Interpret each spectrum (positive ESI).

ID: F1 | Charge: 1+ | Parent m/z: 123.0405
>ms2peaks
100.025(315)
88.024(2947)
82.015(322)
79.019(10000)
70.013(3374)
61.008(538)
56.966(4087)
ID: Likely magnesium adduct ion: MgC4H7N2O+. Retention time: 15.5 min. Energy setting: 30.

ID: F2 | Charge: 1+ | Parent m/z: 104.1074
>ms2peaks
104.108(10000) <C5H14NO+ (precursor)>
81.015(502)
72.010(195)
66.910(111)
62.930(253)
60.959(1555)
60.082(2629) <C3H10N+ protonated trimethylamine>
58.066(103)
ID: [M]+ of C5H14NO, probably Choline, C[N+](C)(C)CCO. Class: Organonitrogen compounds. This scan alone may not settle the call. Retention time: 15.5 min. Energy setting: 30.
Possible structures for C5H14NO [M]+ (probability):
Choline, C[N+](C)(C)CCO (73%)
other (27%)

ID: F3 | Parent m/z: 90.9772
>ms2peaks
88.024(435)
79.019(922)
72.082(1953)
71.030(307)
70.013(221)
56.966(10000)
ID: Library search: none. Formula: undetermined. The spectrum may be mixed. Retention time: 15.5 min. Energy setting: 30.

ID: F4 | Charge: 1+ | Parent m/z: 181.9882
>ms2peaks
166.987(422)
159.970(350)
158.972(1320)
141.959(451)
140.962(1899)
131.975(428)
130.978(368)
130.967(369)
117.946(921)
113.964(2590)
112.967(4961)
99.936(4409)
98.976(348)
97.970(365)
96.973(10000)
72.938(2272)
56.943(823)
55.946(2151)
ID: Reads as inorganic or metal-containing ion. Retention time: 15.5 min. Energy setting: 30.

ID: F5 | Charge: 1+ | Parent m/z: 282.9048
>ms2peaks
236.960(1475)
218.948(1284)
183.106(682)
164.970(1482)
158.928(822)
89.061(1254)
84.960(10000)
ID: Reads as inorganic or metal-containing ion. Retention time: 15.6 min. Energy setting: 30.

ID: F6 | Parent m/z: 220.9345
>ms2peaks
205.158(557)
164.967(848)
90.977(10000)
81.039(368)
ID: Reads as inorganic or metal-containing ion. Retention time: 15.6 min. Energy setting: 30.

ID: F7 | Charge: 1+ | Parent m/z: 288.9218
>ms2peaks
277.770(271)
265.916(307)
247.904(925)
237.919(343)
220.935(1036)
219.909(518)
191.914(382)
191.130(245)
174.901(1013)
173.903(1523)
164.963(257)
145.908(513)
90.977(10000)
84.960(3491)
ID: Reads as inorganic or metal-containing ion. Retention time: 15.6 min. Energy setting: 30.

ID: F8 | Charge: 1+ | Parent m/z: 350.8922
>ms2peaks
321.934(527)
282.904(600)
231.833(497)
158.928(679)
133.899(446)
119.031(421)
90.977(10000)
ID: Reads as inorganic or metal-containing ion. Retention time: 15.6 min. Energy setting: 30.

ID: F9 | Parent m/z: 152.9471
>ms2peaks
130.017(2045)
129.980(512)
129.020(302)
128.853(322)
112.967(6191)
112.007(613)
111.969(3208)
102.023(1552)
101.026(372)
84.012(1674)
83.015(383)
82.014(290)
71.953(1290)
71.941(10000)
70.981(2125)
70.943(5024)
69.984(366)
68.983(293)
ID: Reads as inorganic or metal-containing ion. Retention time: 15.6 min. Energy setting: 30.

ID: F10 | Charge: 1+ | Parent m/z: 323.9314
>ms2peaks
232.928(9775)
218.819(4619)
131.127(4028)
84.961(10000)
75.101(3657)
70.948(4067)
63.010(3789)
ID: Reads as inorganic or metal-containing ion. Retention time: 15.6 min. Energy setting: 30.

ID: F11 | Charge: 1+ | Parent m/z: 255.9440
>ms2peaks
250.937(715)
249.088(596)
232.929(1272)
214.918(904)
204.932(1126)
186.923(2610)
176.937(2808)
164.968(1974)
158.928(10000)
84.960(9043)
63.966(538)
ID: Reads as inorganic or metal-containing ion. Retention time: 15.6 min. Energy setting: 30.

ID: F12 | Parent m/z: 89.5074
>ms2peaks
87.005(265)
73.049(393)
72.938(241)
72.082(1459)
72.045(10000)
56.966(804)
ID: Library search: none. Formula: undetermined. Retention time: 15.6 min. Energy setting: 30.

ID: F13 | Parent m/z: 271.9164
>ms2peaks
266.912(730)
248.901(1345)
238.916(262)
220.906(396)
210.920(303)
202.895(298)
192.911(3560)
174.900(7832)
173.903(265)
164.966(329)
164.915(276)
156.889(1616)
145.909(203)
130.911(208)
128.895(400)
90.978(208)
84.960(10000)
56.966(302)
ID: Reads as inorganic or metal-containing ion. Retention time: 15.6 min. Energy setting: 30.

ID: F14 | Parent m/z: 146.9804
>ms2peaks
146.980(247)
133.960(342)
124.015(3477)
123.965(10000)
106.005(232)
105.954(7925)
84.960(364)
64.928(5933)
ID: Reads as inorganic or metal-containing ion. Retention time: 15.6 min. Energy setting: 30.

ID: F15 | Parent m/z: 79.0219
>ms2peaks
79.022(10000) <C2H7OS+ (precursor)>
63.999(9185)
62.991(377) <CH3OS+>
62.019(659)
61.012(3044) <C2H5S+>
56.966(796)
ID: Best ion formula, uncertain: C2H7OS+. Retention time: 15.6 min. Energy setting: 30.
Possible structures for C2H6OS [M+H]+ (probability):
Dimethyl sulfoxide, C[S+](C)[O-] (41%)
2-Mercaptoethanol, OCCS (4%)
other (55%)

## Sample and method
Organism: Homo sapiens
MS platform: Thermo Q Exactive Orbitrap
Run details: time: 24 h; strain: 5637 bladder cancer cell line; material: cultured cells; method: positive mode, reversed phase; treatment: normoxia (control); sample source: 5637 cells
Dataset: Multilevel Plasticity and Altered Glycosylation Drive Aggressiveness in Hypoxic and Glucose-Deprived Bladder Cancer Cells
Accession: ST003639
